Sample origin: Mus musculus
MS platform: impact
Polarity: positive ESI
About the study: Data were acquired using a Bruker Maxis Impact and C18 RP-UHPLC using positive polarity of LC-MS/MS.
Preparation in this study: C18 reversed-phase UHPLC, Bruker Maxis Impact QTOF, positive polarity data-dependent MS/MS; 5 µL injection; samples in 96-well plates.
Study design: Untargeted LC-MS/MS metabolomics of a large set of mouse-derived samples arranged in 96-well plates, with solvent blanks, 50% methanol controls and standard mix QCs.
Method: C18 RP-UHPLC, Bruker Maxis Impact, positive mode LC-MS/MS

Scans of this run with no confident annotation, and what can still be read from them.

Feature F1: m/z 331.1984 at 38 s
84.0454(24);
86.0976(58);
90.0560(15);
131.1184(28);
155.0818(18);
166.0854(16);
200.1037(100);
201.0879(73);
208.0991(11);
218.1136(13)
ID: Best ion formula, uncertain: C14H27N4O5+. This scan alone may not settle the call.

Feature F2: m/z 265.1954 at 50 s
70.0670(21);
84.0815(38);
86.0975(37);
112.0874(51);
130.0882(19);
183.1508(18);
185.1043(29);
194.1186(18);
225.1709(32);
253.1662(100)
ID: No formula scored well. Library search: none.

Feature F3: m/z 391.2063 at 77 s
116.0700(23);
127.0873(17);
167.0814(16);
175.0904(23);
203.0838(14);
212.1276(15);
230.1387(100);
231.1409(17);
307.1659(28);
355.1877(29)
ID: Ion C17H31N2O8+, likely [M+H]+ of C17H30N2O8; structure open. Likely class: Carboxylic acids and derivatives. Confidence 0.83.
Structure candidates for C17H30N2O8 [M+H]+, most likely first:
0.15 CC(C)CC(NCC(=O)C(O)C(O)C(O)CO)C(=O)N1CCCC1C(=O)O (in silico)
0.85 something else
Fragment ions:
116.0700: C5H10NO2+
127.0873: C6H11N2O+
167.0814: C8H11N2O2+
212.1276: C11H18NO3+ (loss of C6H13NO5)
230.1387: C11H20NO4+ (loss of C6H11NO4)
307.1659: C16H23N2O4+ (loss of CH8O4)

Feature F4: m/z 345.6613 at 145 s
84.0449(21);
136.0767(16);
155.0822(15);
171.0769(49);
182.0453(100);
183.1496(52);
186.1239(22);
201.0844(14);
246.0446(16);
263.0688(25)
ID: By mass alone: 84.0449 C4H6NO+. No formula scored well. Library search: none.

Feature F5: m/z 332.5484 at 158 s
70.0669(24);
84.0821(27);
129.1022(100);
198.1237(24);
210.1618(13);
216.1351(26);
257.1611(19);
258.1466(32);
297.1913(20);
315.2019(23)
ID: By mass alone: 129.1022 C6H13N2O+. No formula scored well. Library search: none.

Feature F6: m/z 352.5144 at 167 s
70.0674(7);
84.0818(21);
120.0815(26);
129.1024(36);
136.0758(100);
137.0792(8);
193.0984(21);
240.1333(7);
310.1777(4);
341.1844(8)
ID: By mass alone: 136.0758 C8H10NO+, 129.1024 C6H13N2O+. No formula scored well. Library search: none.

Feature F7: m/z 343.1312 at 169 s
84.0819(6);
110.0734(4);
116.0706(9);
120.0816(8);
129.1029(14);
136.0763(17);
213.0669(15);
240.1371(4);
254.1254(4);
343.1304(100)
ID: By mass alone: 116.0706 C5H10NO2+. No formula scored well. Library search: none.

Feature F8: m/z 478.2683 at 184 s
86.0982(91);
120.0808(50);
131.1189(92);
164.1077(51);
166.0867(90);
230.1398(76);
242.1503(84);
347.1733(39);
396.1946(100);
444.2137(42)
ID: By mass alone: 120.0808 C8H10N+. No formula scored well. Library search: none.

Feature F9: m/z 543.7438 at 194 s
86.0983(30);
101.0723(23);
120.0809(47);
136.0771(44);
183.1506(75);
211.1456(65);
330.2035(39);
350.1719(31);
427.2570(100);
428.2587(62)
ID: By mass alone: 120.0809 C8H10N+. No formula scored well. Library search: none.

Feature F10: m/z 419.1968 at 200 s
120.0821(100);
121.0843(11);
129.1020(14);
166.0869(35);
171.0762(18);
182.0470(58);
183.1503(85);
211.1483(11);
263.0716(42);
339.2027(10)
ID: By mass alone: 171.0762 C7H11N2O3+, 129.1020 C6H13N2O+. No formula scored well. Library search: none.

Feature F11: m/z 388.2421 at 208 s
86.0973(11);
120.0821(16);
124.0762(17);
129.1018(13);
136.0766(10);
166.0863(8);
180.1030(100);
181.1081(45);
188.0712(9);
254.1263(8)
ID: By mass alone: 166.0863 C9H12NO2+, 129.1018 C6H13N2O+. No formula scored well. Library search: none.

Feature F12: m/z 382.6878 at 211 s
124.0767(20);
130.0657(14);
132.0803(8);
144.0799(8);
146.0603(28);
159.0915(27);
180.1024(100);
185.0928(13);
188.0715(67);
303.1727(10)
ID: By mass alone: 159.0915 C10H11N2+, 144.0799 C10H10N+, 132.0803 C9H10N+. No formula scored well. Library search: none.

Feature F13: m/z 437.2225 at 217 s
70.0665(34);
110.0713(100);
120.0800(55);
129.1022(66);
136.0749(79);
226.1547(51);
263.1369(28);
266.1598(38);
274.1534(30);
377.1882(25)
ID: By mass alone: 129.1022 C6H13N2O+, 120.0800 C8H10N+, 110.0713 C5H8N3+. No formula scored well. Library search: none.

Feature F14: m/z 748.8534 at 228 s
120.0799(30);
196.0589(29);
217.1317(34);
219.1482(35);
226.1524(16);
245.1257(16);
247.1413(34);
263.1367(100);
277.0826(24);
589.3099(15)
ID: By mass alone: 120.0799 C8H10N+. No formula scored well. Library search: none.

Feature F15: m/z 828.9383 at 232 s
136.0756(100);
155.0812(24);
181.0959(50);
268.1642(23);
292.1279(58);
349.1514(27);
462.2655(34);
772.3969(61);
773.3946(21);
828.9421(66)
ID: By mass alone: 155.0812 C7H11N2O2+, 136.0756 C8H10NO+. No formula scored well. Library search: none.

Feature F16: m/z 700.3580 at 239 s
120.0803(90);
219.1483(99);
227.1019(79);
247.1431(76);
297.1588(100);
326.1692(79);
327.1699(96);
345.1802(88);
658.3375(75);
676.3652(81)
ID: By mass alone: 120.0803 C8H10N+. No formula scored well. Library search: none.

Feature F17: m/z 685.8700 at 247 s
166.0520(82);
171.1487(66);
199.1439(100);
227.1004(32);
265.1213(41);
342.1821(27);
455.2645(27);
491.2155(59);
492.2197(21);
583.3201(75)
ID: By mass alone: 171.1487 C9H19N2O+. No formula scored well. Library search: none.

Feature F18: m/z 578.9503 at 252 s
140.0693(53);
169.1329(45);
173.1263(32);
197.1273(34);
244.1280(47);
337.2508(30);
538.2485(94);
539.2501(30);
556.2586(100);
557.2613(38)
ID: No formula scored well. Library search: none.

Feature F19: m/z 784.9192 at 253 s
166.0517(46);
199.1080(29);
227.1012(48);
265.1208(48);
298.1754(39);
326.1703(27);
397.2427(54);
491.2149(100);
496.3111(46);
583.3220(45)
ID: No formula scored well. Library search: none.

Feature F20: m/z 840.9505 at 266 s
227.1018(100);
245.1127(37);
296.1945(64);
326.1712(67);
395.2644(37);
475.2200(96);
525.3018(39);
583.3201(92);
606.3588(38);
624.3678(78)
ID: No formula scored well. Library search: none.

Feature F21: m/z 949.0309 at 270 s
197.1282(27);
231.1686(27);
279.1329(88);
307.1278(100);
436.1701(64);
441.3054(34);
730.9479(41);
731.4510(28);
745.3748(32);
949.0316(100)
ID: No formula scored well. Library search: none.

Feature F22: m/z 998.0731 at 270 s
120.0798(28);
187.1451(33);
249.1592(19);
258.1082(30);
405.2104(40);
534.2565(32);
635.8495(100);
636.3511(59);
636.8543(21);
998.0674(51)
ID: No formula scored well. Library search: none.

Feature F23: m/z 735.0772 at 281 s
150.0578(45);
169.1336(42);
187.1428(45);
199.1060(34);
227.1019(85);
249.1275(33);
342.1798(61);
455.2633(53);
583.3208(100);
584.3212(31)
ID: By mass alone: 169.1336 C9H17N2O+. No formula scored well. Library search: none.

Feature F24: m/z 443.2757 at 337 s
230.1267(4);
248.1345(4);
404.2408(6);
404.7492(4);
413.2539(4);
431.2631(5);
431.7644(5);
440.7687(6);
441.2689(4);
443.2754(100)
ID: Ion formula C25H40NaO5+; adduct and structure open. This ion alone may not settle the call.

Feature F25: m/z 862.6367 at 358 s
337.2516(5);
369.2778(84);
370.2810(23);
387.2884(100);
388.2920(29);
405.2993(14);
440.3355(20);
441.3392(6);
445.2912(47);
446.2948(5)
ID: Best ion formula, uncertain: C50H88NO10+. This ion alone may not settle the call. Confidence 0.88.
Fragment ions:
337.2516: C24H33O+
369.2778: C25H37O2+
387.2884: C25H39O3+
405.2993: C25H41O4+
440.3355: C25H46NO5+

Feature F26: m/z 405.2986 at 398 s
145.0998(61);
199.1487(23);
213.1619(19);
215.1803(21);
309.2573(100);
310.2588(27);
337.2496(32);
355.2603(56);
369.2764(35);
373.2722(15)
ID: Mass differences fit CH4O to 373.2722. No formula scored well. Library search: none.
